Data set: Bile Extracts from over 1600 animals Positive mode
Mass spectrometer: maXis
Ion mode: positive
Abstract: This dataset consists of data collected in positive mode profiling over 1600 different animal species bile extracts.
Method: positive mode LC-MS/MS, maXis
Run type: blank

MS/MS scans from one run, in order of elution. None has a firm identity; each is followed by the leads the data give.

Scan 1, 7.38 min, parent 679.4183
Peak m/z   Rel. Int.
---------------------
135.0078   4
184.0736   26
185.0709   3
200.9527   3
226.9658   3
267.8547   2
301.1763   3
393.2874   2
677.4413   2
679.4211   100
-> Candidate ion formulas, none certain: C34H64O11P+ 0.09. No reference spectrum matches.

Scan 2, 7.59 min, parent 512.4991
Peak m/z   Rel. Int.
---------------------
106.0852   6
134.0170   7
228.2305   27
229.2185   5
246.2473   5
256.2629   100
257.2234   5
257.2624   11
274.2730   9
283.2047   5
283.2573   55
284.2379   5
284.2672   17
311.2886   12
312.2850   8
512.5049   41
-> The ion is C32H66NO3+. A better scan would help confirm this.
Assigned peaks: 512.5049 precursor; 274.2730 C16H36NO2+; 257.2234 C19H29+; 256.2629 C16H34NO+; 228.2305 C14H30NO+; 106.0852 C4H12NO2+

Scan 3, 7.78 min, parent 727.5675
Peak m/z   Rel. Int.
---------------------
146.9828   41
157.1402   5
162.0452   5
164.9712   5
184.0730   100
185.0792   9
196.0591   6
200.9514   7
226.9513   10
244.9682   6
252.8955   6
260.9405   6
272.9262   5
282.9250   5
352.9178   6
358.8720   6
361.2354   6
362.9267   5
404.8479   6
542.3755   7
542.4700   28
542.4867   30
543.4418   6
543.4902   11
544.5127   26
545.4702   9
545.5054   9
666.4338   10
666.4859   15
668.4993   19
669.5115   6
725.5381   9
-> Likely the lipid SM 36:3;O2 (C41H79N2O6P, [M+H]+). A better scan would help confirm this.
Assigned peaks: 668.4993 C38H71NO6P+ (C3H9N lost); 542.4700 C32H65NO3P+; 184.0730 C5H15NO4P+; 146.9828 C4H4O4P+

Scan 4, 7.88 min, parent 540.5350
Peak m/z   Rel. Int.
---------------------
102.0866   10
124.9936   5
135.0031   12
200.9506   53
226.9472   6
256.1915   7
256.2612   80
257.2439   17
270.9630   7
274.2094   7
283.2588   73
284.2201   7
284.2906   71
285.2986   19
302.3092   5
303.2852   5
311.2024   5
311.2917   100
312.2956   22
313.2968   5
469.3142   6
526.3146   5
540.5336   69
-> Ion formula probably C34H70NO3+. A better scan would help confirm this. Much of the strong signal is not assigned to this ion.

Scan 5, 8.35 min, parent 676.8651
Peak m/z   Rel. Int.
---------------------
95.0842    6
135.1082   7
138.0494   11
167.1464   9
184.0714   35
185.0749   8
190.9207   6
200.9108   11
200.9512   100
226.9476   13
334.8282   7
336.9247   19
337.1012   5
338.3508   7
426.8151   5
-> Reads as inorganic or metal-containing ion.

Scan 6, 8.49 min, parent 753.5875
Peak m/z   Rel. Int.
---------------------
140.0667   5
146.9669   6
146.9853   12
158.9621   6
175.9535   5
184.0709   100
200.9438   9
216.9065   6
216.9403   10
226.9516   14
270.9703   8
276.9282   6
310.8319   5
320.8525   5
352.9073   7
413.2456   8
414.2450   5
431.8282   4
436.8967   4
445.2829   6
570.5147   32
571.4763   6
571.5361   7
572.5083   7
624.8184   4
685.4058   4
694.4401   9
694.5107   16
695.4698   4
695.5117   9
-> Ion formula probably C43H82N2O6P+. Much of the strong signal is not assigned to this ion.

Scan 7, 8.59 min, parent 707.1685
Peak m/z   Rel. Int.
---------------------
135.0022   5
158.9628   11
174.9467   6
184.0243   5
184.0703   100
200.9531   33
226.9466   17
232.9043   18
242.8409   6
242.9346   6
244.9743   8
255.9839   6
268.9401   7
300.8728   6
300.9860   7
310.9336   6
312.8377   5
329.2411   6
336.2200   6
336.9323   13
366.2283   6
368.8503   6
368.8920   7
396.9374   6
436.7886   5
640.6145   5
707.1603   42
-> Reads as siloxane background ion. A better scan would help confirm this.

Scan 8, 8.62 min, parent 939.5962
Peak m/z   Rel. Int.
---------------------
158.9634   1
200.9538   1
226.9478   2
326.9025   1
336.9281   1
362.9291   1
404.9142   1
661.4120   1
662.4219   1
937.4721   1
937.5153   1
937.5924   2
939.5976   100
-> Ion formula probably C49H89NaO13P+. A better scan would help confirm this.

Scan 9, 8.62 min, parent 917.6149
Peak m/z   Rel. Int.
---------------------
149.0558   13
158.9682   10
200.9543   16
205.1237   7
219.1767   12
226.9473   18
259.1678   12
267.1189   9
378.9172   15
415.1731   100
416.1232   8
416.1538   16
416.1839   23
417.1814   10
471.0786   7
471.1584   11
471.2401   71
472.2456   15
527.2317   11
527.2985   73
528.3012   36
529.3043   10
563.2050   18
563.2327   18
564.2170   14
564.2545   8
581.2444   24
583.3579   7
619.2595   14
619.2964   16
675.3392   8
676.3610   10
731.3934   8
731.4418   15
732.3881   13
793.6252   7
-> [M+H]+ of C56H84O10; best candidate, uncertain: CC(C)(C)c1cc(CCC(=O)OCC(CO)(COC(=O)CCc2cc(C(C)(C)C)c(O)c(C(C)(C)C)c2)COC(=O)CCc2cc(C(C)(C)C)c(O)c(C(C)(C)C)c2)cc(C(C)(C)C)c1O. A better scan would help confirm this.
Assigned peaks: 583.3579 C35H51O7+; 527.2985 C31H43O7+; 527.2317 C29H35O9+; 471.2401 C27H35O7+; 471.1584 C32H23O4+; 417.1814 C30H25O2+; 415.1731 C23H27O7+; 267.1189 C21H15+; 259.1678 C17H23O2+; 205.1237 C13H17O2+
Structure candidates for C56H84O10 [M+H]+, most likely first: CC(C)(C)c1cc(CCC(=O)OCC(CO)(COC(=O)CCc2cc(C(C)(C)C)c(O)c(C(C)(C)C)c2)COC(=O)CCc2cc(C(C)(C)C)c(O)c(C(C)(C)C)c2)cc(C(C)(C)C)c1O, p=0.68; none of these, p=0.32

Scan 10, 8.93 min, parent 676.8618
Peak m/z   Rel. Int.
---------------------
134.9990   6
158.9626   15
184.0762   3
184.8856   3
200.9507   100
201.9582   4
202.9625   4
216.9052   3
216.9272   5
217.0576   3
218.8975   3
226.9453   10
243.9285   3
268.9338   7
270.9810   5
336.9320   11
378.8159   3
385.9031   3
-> Reads as inorganic or metal-containing ion.

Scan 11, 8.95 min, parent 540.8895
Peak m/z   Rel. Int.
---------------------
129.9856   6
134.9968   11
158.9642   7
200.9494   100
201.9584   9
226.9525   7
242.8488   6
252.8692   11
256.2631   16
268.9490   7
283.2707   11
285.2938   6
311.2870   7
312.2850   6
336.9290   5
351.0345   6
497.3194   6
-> Reads as inorganic or metal-containing ion. A better scan would help confirm this.

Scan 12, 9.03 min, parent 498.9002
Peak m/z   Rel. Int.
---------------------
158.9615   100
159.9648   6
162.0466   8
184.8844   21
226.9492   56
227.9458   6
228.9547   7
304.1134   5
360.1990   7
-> Reads as inorganic or metal-containing ion.

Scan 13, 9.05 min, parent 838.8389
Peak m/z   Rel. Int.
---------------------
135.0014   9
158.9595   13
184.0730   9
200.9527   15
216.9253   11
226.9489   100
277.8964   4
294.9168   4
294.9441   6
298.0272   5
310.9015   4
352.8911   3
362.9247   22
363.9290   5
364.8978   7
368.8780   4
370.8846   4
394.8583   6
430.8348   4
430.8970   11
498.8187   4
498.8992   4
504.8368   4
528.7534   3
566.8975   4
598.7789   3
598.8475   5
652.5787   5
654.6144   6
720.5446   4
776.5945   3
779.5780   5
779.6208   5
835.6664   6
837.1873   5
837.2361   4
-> Probably not a sample metabolite as such: salt cluster ion, C12H8O20F6Na11+. A better scan would help confirm this.

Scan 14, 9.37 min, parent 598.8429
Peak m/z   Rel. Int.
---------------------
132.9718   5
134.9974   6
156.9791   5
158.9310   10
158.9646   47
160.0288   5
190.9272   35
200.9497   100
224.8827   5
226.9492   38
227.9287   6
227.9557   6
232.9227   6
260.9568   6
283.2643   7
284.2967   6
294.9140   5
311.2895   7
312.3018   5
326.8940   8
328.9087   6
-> Reads as inorganic or metal-containing ion.

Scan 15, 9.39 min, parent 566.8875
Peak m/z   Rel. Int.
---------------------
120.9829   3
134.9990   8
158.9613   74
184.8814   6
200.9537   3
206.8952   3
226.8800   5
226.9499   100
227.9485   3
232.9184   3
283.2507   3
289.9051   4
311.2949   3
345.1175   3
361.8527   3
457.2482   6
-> Probably not a sample metabolite as such: salt cluster ion, C8O8F12Na5+.

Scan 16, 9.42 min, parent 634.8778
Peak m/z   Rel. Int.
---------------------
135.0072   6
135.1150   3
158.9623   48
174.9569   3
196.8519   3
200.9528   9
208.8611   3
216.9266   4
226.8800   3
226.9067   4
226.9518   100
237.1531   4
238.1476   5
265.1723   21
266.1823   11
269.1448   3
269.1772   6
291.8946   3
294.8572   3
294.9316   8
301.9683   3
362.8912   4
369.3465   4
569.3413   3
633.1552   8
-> Reads as inorganic or metal-containing ion. A better scan would help confirm this.
